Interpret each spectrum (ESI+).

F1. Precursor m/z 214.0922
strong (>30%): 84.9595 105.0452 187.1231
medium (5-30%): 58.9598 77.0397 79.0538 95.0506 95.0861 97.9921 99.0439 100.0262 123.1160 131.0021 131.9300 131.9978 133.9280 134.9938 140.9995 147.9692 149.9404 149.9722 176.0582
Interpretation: By mass alone: 77.0397 C6H5+. RT 30.5 min.

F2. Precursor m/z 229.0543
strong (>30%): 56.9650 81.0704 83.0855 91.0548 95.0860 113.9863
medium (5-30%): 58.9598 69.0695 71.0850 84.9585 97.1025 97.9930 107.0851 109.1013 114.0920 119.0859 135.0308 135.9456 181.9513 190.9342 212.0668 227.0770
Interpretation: By mass alone: 95.0860 C7H11+, 91.0548 C7H7+, 81.0704 C6H9+. Possible markers: 91.0548 (benzyl or tropylium). RT 29.8 min.

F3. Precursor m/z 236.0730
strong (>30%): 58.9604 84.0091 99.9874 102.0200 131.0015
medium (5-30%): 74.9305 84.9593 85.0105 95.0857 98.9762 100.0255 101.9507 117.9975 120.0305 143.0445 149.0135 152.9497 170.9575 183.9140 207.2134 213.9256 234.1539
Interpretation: By mass alone: 143.0445 C5H7N2O3+, 95.0857 C7H11+, 84.0091 C3H2NO2+. RT 30.5 min.

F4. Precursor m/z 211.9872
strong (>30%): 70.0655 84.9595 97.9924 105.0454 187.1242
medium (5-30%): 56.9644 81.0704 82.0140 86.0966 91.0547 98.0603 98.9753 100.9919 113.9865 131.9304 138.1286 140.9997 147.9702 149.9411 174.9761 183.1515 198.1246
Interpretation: No confident match or formula. RT 30.5 min.

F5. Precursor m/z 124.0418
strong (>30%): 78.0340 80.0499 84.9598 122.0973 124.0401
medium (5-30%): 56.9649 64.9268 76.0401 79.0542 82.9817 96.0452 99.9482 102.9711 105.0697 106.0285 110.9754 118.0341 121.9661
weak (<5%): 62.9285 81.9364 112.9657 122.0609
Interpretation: Assigned ions: 106.0285 C6H4NO+, 96.0452 C5H6NO+, 80.0499 C5H6N+, 78.0340 C5H4N+. Likely formula C6H5NO2 ([M+H]+, ion C6H6NO2+). RT 31.0 min.
Possible structures for C6H5NO2 [M+H]+ (probability): nicotinic acid, O=C(O)c1cccnc1 27% | Isonicotinic acid, O=C(O)c1ccncc1 4% | other 69%

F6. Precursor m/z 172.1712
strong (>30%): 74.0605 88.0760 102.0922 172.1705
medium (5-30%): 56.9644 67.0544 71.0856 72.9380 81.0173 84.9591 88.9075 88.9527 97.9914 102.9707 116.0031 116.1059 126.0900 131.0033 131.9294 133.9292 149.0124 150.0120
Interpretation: By mass alone: 102.0922 C5H12NO+, 88.0760 C4H10NO+, 74.0605 C3H8NO+. RT 32.1 min.

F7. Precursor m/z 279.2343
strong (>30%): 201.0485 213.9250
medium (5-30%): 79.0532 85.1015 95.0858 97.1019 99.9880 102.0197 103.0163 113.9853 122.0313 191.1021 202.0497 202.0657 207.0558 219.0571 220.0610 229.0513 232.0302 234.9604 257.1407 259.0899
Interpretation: By mass alone: 97.1019 C7H13+. RT 29.8 min.

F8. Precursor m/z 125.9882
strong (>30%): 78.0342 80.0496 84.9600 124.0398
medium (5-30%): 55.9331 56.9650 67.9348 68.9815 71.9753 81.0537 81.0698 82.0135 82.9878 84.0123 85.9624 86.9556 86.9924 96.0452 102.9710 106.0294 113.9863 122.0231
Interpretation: No confident match or formula. RT 30.7 min.

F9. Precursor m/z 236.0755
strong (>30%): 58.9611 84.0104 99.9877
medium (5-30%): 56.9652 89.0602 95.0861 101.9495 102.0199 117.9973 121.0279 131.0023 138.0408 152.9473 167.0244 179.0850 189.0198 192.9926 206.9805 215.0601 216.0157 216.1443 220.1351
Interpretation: By mass alone: 95.0861 C7H11+, 89.0602 C4H9O2+. RT 30.6 min.

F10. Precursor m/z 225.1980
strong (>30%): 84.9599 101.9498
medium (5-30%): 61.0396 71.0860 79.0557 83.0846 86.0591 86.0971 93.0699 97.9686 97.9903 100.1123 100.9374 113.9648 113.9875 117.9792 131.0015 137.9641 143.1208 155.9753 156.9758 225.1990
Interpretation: By mass alone: 100.1123 C6H14N+, 93.0699 C7H9+, 86.0971 C5H12N+. Possible markers: 86.0971 (leucine or isoleucine immonium). RT 30.8 min.

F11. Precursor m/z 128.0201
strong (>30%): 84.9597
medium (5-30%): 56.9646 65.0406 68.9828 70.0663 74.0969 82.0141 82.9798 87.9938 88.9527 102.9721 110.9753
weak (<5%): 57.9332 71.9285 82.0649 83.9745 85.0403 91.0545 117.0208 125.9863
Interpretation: Unassigned. RT 30.7 min.

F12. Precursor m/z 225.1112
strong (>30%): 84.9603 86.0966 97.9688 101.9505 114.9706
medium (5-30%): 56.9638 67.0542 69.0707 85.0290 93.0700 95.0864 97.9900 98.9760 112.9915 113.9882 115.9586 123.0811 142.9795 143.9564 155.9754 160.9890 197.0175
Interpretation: Losses from the precursor: C5H8O4 to 93.0700. By mass alone: 95.0864 C7H11+, 86.0966 C5H12N+, 69.0707 C5H9+. Possible markers: 86.0966 (leucine or isoleucine immonium). RT 30.4 min.

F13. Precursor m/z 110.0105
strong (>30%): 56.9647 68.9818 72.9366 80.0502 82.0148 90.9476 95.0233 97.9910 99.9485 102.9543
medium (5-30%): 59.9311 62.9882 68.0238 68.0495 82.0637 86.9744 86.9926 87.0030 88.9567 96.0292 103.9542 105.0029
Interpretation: Losses from the precursor: CO to 82.0148. RT 30.7 min.

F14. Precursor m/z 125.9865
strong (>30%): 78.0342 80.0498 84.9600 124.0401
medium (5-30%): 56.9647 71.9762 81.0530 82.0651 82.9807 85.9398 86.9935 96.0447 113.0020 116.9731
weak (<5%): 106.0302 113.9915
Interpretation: No annotation. RT 30.9 min.

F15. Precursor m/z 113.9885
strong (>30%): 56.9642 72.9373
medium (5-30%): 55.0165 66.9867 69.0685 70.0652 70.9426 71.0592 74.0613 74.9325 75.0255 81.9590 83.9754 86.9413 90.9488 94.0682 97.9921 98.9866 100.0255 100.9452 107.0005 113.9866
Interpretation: Not annotated. RT 31.2 min.

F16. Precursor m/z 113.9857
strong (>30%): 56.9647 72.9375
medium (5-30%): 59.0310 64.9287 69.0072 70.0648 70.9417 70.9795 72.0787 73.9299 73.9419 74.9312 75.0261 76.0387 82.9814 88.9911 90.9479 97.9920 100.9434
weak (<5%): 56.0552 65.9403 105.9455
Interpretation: No confident match or formula. RT 29.6 min.

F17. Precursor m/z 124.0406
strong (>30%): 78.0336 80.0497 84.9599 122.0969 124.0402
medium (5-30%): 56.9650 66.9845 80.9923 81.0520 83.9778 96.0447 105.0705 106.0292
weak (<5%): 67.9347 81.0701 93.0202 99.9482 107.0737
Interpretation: Assigned ions: 96.0447 C5H6NO+, 80.0497 C5H6N+, 78.0336 C5H4N+. Likely formula C6H5NO2 ([M+H]+, ion C6H6NO2+). RT 30.0 min.

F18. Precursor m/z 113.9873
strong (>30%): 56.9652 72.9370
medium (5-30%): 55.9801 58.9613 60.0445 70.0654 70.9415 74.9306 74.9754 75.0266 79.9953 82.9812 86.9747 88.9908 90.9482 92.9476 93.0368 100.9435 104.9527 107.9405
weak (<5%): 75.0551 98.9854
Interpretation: Reads as inorganic or metal-containing ion. RT 32.4 min.

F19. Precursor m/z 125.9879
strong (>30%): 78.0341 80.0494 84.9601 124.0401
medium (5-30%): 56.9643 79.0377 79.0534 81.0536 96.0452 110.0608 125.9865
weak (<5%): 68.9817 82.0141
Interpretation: No confident match or formula. RT 29.6 min.

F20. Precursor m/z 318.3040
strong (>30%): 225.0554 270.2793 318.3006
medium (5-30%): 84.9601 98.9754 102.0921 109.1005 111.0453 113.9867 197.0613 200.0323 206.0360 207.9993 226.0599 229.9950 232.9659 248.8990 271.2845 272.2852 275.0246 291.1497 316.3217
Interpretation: By mass alone: 102.0921 C5H12NO+. RT 30.0 min.

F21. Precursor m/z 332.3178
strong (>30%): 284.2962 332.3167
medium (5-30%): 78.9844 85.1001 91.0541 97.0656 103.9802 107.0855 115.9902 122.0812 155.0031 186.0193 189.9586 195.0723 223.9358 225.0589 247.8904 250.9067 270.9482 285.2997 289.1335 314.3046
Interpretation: By mass alone: 122.0812 C4H12NO3+, 107.0855 C8H11+, 97.0656 C6H9O+. Candidate ion formulas, none certain: C19H42NO3+ 0.37. RT 31.7 min.

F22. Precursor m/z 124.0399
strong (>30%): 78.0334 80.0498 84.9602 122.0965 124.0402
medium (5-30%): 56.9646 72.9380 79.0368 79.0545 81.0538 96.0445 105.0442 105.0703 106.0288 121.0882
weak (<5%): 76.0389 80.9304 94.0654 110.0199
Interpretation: Losses from the precursor: CO to 96.0445, CO2 to 80.0498. Assigned ions: 96.0445 C5H6NO+, 80.0498 C5H6N+, 78.0334 C5H4N+. Likely formula C6H5NO2 ([M+H]+, ion C6H6NO2+). RT 31.9 min.

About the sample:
Acquired on: maXis
Study design: Paired omics dataset of Pseudomonas, Streptomyces and Nocardia strains grown in different media, with medium controls and blanks. Metabolites were profiled by LC-MS for molecular networking.
Run type: blank
Dataset: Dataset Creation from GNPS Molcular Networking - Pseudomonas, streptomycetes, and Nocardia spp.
